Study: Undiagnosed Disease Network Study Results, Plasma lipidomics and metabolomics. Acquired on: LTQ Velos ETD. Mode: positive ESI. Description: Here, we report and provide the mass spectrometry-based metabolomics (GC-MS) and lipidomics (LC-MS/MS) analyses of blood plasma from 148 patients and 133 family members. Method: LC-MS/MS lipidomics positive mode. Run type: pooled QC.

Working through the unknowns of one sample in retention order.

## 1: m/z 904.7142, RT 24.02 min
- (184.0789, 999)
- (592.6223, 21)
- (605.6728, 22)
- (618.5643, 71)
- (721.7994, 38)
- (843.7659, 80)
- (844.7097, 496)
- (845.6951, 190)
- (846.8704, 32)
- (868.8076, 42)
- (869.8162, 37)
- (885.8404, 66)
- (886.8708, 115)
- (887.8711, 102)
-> Tentative composition C54H99NO7P+.

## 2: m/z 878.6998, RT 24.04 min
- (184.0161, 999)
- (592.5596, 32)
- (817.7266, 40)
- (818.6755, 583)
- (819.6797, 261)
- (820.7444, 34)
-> Assigned ions: 818.6755 C50H93NO5P+, 184.0161 C7H7NO3P+. Tentative composition C52H97NO7P+.

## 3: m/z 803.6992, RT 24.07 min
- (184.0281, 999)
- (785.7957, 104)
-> A weak lead: SM 41:0;O2, C46H95N2O6P, [M+H]+.

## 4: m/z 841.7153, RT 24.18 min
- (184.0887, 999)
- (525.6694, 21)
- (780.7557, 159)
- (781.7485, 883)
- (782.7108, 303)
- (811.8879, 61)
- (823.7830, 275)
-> Tentative composition C49H98N2O6P+. A better scan would help confirm this.

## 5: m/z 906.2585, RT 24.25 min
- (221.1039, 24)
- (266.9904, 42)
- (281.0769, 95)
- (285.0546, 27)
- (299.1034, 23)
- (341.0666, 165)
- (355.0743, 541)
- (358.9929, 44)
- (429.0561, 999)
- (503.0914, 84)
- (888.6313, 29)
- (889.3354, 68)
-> Likely siloxane background ion. A better scan would help confirm this.

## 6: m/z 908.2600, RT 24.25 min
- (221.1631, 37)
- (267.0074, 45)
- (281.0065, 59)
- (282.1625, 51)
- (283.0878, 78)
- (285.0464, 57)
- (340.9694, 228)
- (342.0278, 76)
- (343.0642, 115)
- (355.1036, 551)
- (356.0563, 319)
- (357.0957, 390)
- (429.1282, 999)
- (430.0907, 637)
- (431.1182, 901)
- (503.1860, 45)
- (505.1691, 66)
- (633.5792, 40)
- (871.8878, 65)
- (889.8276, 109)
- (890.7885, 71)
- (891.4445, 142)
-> Likely siloxane background ion. A better scan would help confirm this.

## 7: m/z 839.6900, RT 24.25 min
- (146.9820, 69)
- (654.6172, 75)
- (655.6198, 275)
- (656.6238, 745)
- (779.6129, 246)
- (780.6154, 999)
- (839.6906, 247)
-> Losses from the precursor: C3H9N to 780.6154. Tentative composition C47H95N2NaO6P+. The selected precursor is its M+2 isotope peak.

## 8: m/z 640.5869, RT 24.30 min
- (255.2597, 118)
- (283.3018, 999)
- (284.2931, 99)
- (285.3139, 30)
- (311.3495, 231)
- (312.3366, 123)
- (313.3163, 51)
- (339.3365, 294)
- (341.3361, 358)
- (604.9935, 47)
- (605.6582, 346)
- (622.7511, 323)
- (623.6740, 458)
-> Tentative composition C39H78NO5+.

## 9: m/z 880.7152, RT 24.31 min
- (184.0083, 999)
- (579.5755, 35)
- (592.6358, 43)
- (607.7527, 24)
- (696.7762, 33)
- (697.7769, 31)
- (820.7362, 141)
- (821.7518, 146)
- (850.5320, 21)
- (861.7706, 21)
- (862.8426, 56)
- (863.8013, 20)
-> Ion formula C52H99NO7P+; adduct and structure open. Likely class: Glycerophospholipids. A better scan would help confirm this.

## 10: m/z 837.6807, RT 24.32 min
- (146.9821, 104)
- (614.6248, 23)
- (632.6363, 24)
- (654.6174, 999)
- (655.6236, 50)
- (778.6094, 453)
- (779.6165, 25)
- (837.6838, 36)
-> Losses from the precursor: C3H9N to 778.6094. Fragment formulas: 778.6094 C44H86NNaO6P+, 146.9821 C2H5NaO4P+. Likely the lipid SM 42:1;O2 (C47H95N2O6P, [M+Na]+).

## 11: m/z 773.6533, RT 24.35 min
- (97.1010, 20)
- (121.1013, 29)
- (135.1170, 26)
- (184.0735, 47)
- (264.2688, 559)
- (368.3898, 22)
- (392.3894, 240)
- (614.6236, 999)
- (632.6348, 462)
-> Losses from the precursor: C2H8NO4P to 632.6348. Fragment formulas: 632.6348 C42H82NO2+, 614.6236 C42H80NO+, 264.2688 C18H34N+. Likely the lipid PE-Cer 42:1;O2 (C44H89N2O6P, [M+H]+).

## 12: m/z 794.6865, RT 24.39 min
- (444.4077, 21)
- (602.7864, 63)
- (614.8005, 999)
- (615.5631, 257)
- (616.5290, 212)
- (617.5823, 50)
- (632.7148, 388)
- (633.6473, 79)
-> Ion formula C48H92NO7+; adduct and structure open. A better scan would help confirm this. Much of the strong signal is not assigned to this ion.

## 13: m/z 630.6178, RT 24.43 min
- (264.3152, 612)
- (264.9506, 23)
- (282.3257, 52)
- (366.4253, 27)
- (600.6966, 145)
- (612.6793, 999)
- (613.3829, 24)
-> Ion formula C42H80NO2+; adduct and structure open. A better scan would help confirm this. Much of the strong signal is not assigned to this ion.

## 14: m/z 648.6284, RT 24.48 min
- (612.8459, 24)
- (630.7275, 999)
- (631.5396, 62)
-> Tentative composition C42H82NO3+. This ion alone may not settle the call. Much of the strong signal is not assigned to this ion.

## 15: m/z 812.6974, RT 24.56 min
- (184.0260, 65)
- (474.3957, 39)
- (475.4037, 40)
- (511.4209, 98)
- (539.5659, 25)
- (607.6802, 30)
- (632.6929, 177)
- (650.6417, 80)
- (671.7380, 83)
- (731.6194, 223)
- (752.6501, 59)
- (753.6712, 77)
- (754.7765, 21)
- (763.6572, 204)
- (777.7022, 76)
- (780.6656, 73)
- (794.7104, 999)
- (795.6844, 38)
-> Main product ions: 731.6194 C46H83O6+, 650.6417 C42H84NO3+. Tentative composition C48H94NO8+. Much of the strong signal is not assigned to this ion.

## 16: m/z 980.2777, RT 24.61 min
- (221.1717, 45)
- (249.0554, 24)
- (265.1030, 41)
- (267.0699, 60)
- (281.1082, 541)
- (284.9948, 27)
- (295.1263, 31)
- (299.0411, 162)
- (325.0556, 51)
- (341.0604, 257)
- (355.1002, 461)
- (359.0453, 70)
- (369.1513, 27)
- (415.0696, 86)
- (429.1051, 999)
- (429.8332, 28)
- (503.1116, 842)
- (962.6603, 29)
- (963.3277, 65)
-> Ion C45H51NNaO22+, likely [M+Na]+ of C45H51NO22; structure open. A better scan would help confirm this.

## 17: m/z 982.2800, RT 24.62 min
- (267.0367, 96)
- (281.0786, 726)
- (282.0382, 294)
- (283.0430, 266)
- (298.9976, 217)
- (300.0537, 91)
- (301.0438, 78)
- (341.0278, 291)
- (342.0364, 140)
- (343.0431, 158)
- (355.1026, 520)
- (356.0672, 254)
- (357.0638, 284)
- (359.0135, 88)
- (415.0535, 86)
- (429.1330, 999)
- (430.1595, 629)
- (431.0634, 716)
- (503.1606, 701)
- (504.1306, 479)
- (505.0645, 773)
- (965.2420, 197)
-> Tentative composition C43H52NO25+. A better scan would help confirm this.

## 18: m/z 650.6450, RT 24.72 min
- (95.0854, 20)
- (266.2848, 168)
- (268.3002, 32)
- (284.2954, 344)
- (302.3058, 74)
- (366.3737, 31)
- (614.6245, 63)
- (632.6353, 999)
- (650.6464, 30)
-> Losses from the precursor: H2O to 632.6353. Fragment formulas: 632.6353 C42H82NO2+, 284.2954 C18H38NO+, 266.2848 C18H36N+. A weak lead: Cer 42:1;O2, C42H83NO3, [M+H]+.

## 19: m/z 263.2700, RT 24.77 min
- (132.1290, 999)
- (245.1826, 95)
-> Tentative composition C14H35N2O2+. A better scan would help confirm this. Much of the strong signal is not assigned to this ion.

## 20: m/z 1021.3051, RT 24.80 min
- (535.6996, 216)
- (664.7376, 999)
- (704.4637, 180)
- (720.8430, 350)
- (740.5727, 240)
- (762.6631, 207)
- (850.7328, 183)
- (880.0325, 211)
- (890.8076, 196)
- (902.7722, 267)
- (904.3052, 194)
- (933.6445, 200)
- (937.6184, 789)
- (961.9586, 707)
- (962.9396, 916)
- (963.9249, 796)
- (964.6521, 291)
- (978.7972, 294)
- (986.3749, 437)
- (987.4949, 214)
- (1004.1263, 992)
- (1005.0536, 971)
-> Tentative composition C47H54N2NaO22+. This ion alone may not settle the call. Much of the strong signal is not assigned to this ion.

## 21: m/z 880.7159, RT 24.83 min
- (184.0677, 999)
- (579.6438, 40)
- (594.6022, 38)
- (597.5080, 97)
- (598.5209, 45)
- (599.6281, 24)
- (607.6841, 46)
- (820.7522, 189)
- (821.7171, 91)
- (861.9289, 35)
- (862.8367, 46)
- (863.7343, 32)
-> Fragment formulas: 821.7171 C51H98O5P+, 598.5209 C39H68NO3+, 579.6438 C40H83O+. Tentative composition C52H99NO7P+. Much of the strong signal is not assigned to this ion.

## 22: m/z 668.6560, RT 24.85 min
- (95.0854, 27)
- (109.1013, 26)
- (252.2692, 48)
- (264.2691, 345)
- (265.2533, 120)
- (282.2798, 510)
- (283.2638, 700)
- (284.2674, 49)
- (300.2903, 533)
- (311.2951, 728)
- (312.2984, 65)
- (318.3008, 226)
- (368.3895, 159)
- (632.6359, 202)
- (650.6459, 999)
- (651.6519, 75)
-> Losses from the precursor: H2O to 650.6459, 2 H2O to 632.6359. Fragment formulas: 650.6459 C42H84NO3+, 311.2951 C20H39O2+, 300.2903 C18H38NO2+, 283.2638 C18H35O2+, 282.2798 C18H36NO+, 264.2691 C18H34N+. Likely the lipid Cer 42:0;O3 (C42H85NO4, [M+H]+).
